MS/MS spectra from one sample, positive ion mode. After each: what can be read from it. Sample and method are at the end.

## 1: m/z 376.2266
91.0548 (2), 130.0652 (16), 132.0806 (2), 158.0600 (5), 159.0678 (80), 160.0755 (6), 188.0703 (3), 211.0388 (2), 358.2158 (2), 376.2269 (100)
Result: Ion C25H30NO2+, likely [M+H]+ of C25H29NO2; structure open. tR 6.3 min.
Peak formulas, by exact mass: 130.0652 C9H8N+ | 158.0600 C10H8NO+ | 159.0678 C10H9NO+• | 160.0755 C10H10NO+ | 376.2269 C25H30NO2+ (precursor)

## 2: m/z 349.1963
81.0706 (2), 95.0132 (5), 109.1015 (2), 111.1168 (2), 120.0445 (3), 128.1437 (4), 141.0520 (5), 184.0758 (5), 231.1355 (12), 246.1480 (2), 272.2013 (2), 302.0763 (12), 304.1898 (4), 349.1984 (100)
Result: Small ions: 128.1437 C8H18N+, 111.1168 C8H15+, 109.1015 C8H13+, 95.0132 C5H3O2+. No formula scored well. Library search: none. tR 6.3 min.

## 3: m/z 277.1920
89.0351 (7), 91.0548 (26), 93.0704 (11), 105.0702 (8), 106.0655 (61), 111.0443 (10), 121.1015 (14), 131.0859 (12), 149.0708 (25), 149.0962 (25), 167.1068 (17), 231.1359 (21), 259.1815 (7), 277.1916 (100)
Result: Ion formula probably C16H25N2O2+. This scan alone may not settle the call. tR 6.2 min.
Peak formulas, by exact mass: 89.0351 C2H5N2O2+ | 91.0548 C7H7+ | 93.0704 C7H9+ | 105.0702 C8H9+ | 106.0655 C7H8N+ | 111.0443 C6H7O2+ | 121.1015 C9H13+ | 131.0859 C10H11+ | 149.0708 C8H9N2O+ | 149.0962 C10H13O+ | 167.1068 C10H15O2+ | 259.1815 C16H23N2O+ | 277.1916 C16H25N2O2+ (precursor)

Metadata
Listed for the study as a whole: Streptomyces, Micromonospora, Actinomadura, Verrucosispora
Mass spectrometer: Q Exactive
Extract: ethyl acetate
Material: bacterial culture crude extract
Time: 7 days
Medium: medium A1
Method: Q Exactive, C18, positive mode
Strain: PTE-036
Study: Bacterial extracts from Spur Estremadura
